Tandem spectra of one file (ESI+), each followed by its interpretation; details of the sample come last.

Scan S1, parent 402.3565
81.0682 <11%>, 95.0840 <13%> [C7H11+], 107.0848 <8%> [C8H11+],
109.0998 <10%> [C8H13+], 121.0987 <9%>, 135.1155 <17%> [C10H15+],
147.1150 <8%> [C11H15+], 149.1299 <11%>, 161.1295 <6%>,
163.1480 <11%> [C12H19+], 175.1442 <6%>, 195.1373 <7%> [C12H19O2+],
249.1853 <7%>, 263.1987 <5%>, 283.2621 <100%> [C18H35O2+],
284.2651 <12%>, 323.2752 <13%>, 324.2771 <9%>,
341.2822 <7%>, 359.2943 <29%>, 360.2980 <8%>,
402.3569 <61%> [C23H48NO4+ (precursor)]
Annotation: Tentatively 2-hexadecanoyloxyethyl-bis(2-hydroxyethyl)-methylazanium, CCCCCCCCCCCCCCCC(=O)OCC[N+](C)(CCO)CCO or a related isomer (C23H48NO4, [M]+). This scan alone may not settle the call. (p = 0.64). Retention 314 s.
Candidates, with the chance of each: 2-hexadecanoyloxyethyl-bis(2-hydroxyethyl)-methylazanium, CCCCCCCCCCCCCCCC(=O)OCC[N+](C)(CCO)CCO as [M]+: 0.64; 2-[2-[2-(methylamino)ethoxy]ethoxy]ethyl hexadecanoate, CCCCCCCCCCCCCCCC(=O)OCCOCCOCCNC as [M+H]+: 0.03; not listed: 0.33

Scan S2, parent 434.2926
93.0686 <17%> [C7H9+], 120.0118 <29%>, 120.9991 <13%>,
121.0962 <14%>, 122.0244 <27%>, 123.1157 <14%> [C9H15+],
150.0560 <25%>, 155.1774 <13%> [C11H23+], 160.0416 <15%> [C6H10NO2S+],
178.0510 <21%> [C6H12NO3S+], 179.0387 <40%> [C9H9NOS+•], 196.0617 <100%> [C6H14NO4S+],
256.2643 <24%>, 271.2037 <32%> [C19H27O+], 289.2126 <24%> [C19H29O2+],
290.2202 <19%>, 313.2715 <17%> [C19H37O3+], 326.2653 <41%> [C19H36NO3+],
337.1937 <13%>, 353.2942 <14%>, 358.2426 <42%>,
432.3207 <13%>
Annotation: Ion C22H44NO5S+, likely [M+H]+ of C22H43NO5S; structure open. (p = 0.76). Retention 320 s.
Candidates for C22H43NO5S [M+H]+, with the chance of each: CCCCCCCCCCCCCCCC(=O)NC(CSCC(O)CO)C(=O)O: 0.39; CCCCCCCCCCCCCCCC(=O)NC(CSC(C)C(O)O)C(=O)O: 0.07; 4-ethylsulfonyl-2-(hexadecanoylamino)butanoic acid, CCCCCCCCCCCCCCCC(=O)NC(CCS(=O)(=O)CC)C(=O)O: 0.03; not listed: 0.51

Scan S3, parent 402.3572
283.2624 <98%> [C18H35O2+], 284.2631 <17%>, 285.2722 <3%>,
400.3242 <3%>, 402.3571 <100%> [C23H48NO4+ (precursor)]
Annotation: Tentatively 2-hexadecanoyloxyethyl-bis(2-hydroxyethyl)-methylazanium, CCCCCCCCCCCCCCCC(=O)OCC[N+](C)(CCO)CCO or a related isomer (C23H48NO4, [M]+). (p = 0.70). Retention 311 s.
Candidates, with the chance of each: 2-hexadecanoyloxyethyl-bis(2-hydroxyethyl)-methylazanium, CCCCCCCCCCCCCCCC(=O)OCC[N+](C)(CCO)CCO as [M]+: 0.70; 2-[2-[2-(methylamino)ethoxy]ethoxy]ethyl hexadecanoate, CCCCCCCCCCCCCCCC(=O)OCCOCCOCCNC as [M+H]+: 0.05; not listed: 0.25

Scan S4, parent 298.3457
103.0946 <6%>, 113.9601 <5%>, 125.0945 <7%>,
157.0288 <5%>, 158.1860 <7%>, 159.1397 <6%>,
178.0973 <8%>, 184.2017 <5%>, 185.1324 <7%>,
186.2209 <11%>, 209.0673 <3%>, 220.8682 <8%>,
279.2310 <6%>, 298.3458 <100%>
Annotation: Ion formula probably C20H44N+. Retention 310 s.

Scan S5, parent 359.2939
79.0539 <13%> [C6H7+], 81.0688 <40%> [C6H9+], 83.0825 <15%>,
93.0679 <24%>, 95.0837 <39%>, 107.0839 <50%> [C8H11+],
109.0990 <33%>, 121.1006 <47%> [C9H13+], 123.1155 <22%> [C9H15+],
133.1022 <14%>, 135.1162 <57%> [C10H15+], 149.1307 <56%> [C11H17+],
163.1505 <21%>, 175.1462 <15%> [C13H19+], 177.1622 <19%> [C13H21+],
195.1380 <31%> [C12H19O2+], 209.1523 <18%> [C13H21O2+], 223.1690 <14%> [C14H23O2+],
245.2252 <20%> [C18H29+], 249.1851 <17%>, 263.2009 <18%>,
359.2923 <100%> [C24H39O2+ (precursor)]
Annotation: Tentatively Lithocholic acid, CC(CCC(=O)O)C1CCC2C3CCC4CC(O)CCC4(C)C3CCC12C (C24H40O3, [M+H-H2O]+). (p = 0.58). Retention 313 s.
Candidates for C24H40O3 [M+H-H2O]+, with the chance of each: Lithocholic acid, CC(CCC(=O)O)C1CCC2C3CCC4CC(O)CCC4(C)C3CCC12C: 0.58; CC(CCC(=O)O)C1CCC2C3CCC4CCCC(O)C4(C)C3CCC12C: 0.04; 7alpha-Hydroxy-5beta-cholan-24-oic Acid, CC(CCC(=O)O)C1CCC2C3C(O)CC4CCCCC4(C)C3CCC12C: 0.03; not listed: 0.35

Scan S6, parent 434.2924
95.0859 <15%> [C7H11+], 107.0171 <21%>, 107.0740 <10%>,
120.0103 <58%> [C3H6NO2S+], 120.9893 <15%>, 122.0266 <13%> [C3H8NO2S+],
123.1130 <16%>, 150.0594 <23%>, 160.0332 <16%> [C10H8S+•],
161.0260 <13%> [C6H9O3S+], 161.1324 <14%> [C12H17+], 178.0546 <27%>,
179.0393 <100%> [C9H9NOS+•], 196.0629 <99%> [C6H14NO4S+], 239.2368 <12%> [C16H31O+],
252.1917 <10%>, 256.2599 <12%>, 310.1523 <10%>,
313.2715 <28%> [C19H37O3+], 326.2683 <39%> [C19H36NO3+], 358.2421 <94%>,
434.2928 <22%> [C22H44NO5S+ (precursor)]
Annotation: Tentatively CCCCCCCCCCCCCCCC(=O)NC(CSCC(O)CO)C(=O)O or a related isomer (C22H43NO5S, [M+H]+). Likely class: Carboxylic acids and derivatives. (p = 0.57). Retention 319 s.
Candidates for C22H43NO5S [M+H]+, with the chance of each: CCCCCCCCCCCCCCCC(=O)NC(CSCC(O)CO)C(=O)O: 0.57; CCCCCCCCCCCCCCCC(=O)NC(CSC(CO)CO)C(=O)O: 0.04; not listed: 0.39

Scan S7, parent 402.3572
109.1001 <2%>, 121.0992 <3%>, 133.1015 <2%>,
135.1158 <2%>, 149.1303 <3%>, 163.1463 <3%> [C12H19+],
195.1358 <2%>, 283.2622 <83%> [C18H35O2+], 284.2656 <15%>,
323.2722 <8%>, 341.2823 <4%>, 359.2920 <12%>,
360.2926 <3%>, 402.3572 <100%> [C23H48NO4+ (precursor)]
Annotation: Tentatively 2-hexadecanoyloxyethyl-bis(2-hydroxyethyl)-methylazanium, CCCCCCCCCCCCCCCC(=O)OCC[N+](C)(CCO)CCO or a related isomer (C23H48NO4, [M]+). (p = 0.66). Retention 313 s.
Candidates, with the chance of each: 2-hexadecanoyloxyethyl-bis(2-hydroxyethyl)-methylazanium, CCCCCCCCCCCCCCCC(=O)OCC[N+](C)(CCO)CCO as [M]+: 0.66; 2-[2-[2-(methylamino)ethoxy]ethoxy]ethyl hexadecanoate, CCCCCCCCCCCCCCCC(=O)OCCOCCOCCNC as [M+H]+: 0.05; not listed: 0.29

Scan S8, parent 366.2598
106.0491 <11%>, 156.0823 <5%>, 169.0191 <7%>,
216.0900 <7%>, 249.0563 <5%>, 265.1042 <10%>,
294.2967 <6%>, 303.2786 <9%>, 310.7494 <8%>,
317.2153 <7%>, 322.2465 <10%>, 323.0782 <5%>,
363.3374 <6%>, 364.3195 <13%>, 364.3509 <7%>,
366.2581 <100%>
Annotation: Composition C19H37NNaO4+; not identified further. Another ion of the same compound would help confirm this. Retention 317 s.

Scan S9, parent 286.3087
97.0974 <7%>, 111.1128 <8%>, 119.0823 <9%>,
135.1166 <9%>, 145.0983 <7%>, 193.0078 <5%>,
221.1878 <7%>, 265.7280 <11%>, 268.2965 <100%> [C18H38N+],
286.3090 <19%> [C18H40NO+ (precursor)]
Annotation: Ion C18H40NO+, likely [M+H]+ of C18H39NO; structure open. This scan alone may not settle the call. (p = 0.81). Retention 312 s.

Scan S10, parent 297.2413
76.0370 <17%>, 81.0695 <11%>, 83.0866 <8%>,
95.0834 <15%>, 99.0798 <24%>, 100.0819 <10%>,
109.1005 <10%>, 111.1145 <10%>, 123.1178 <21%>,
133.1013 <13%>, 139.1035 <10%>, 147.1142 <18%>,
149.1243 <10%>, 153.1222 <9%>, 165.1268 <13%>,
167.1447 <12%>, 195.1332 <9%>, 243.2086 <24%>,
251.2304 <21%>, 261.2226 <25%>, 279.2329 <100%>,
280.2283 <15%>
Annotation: Composition C18H33O3+; not identified further. Retention 321 s.

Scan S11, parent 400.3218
81.0689 <26%> [C6H9+], 91.0542 <11%> [C7H7+], 95.0843 <43%> [C7H11+],
107.0859 <20%>, 109.0999 <21%> [C8H13+], 121.0983 <20%>,
135.1155 <47%> [C10H15+], 145.1043 <10%>, 149.1298 <25%>,
151.1081 <16%>, 161.1313 <14%> [C12H17+], 163.1464 <12%> [C12H19+],
181.1179 <12%>, 195.1408 <19%>, 213.1607 <18%>,
245.2203 <9%>, 283.2626 <38%> [C18H35O2+], 323.2700 <27%> [C24H35+],
324.2722 <11%>, 341.2822 <30%> [C24H37O+], 359.2969 <100%>,
376.2274 <12%>
Annotation: Composition C26H42NO2+; not identified further. Likely class: Steroids and steroid derivatives. (p = 0.97). Retention 316 s.

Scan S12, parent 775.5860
83.0878 <2%>, 147.1176 <2%>, 163.1464 <4%> [C12H19+],
177.1272 <2%>, 201.1632 <2%>, 217.1536 <2%>,
341.2807 <3%>, 359.2955 <12%>, 360.2837 <2%>,
397.2339 <3%>, 399.2857 <100%>, 400.2861 <20%>,
401.2907 <4%>, 413.2068 <3%>, 415.2522 <13%>,
416.2608 <3%>, 417.2286 <2%>, 433.2653 <17%>,
451.2652 <7%>, 557.9272 <3%>, 567.4189 <2%>,
755.5360 <7%>
Annotation: Composition C48H80NaO6+; not identified further. This scan alone may not settle the call. (p = 0.95). Retention 314 s.

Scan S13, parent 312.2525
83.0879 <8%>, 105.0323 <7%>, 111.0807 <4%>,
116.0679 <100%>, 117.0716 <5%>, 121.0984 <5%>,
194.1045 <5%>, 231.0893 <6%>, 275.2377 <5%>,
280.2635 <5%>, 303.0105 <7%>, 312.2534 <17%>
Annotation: Ion formula probably C18H34NO3+. Much of the strong signal is not assigned to this ion. Retention 310 s.

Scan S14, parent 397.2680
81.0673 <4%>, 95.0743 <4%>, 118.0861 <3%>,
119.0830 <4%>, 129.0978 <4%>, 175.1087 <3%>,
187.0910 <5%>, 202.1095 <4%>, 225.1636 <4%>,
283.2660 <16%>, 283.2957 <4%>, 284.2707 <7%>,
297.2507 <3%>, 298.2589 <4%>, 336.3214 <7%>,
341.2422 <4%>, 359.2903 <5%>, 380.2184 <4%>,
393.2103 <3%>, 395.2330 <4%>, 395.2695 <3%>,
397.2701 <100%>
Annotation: Ion formula probably C24H38NaO3+. Another ion of the same compound would help confirm this. Retention 322 s.

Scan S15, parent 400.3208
79.0539 <21%> [C6H7+], 81.0680 <16%>, 95.0830 <19%>,
105.0688 <16%> [C8H9+], 107.0858 <16%> [C8H11+], 109.1005 <40%> [C8H13+],
121.0977 <20%>, 135.1140 <43%>, 147.1206 <17%>,
149.1293 <20%>, 153.0897 <16%> [C9H13O2+], 163.1445 <28%>,
177.1658 <15%>, 195.1400 <24%>, 235.1664 <23%> [C15H23O2+],
245.2332 <19%>, 283.2632 <100%> [C18H35O2+], 323.2706 <26%> [C24H35+],
324.2730 <17%>, 341.2863 <36%>, 359.2930 <64%> [C24H39O2+],
360.2964 <34%>
Annotation: Composition C26H42NO2+; not identified further. This scan alone may not settle the call. (p = 0.93). Retention 315 s.

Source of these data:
Source: Homo sapiens
MS platform: maXis
Study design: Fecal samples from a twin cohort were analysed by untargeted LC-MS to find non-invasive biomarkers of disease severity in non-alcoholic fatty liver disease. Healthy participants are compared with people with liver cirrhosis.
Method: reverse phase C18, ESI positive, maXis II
Extract: methanol-water (1:1)
Clinical group: healthy
Material: feces
Data set: twin study
Keywords: fecal, NAFLD, twins
Repository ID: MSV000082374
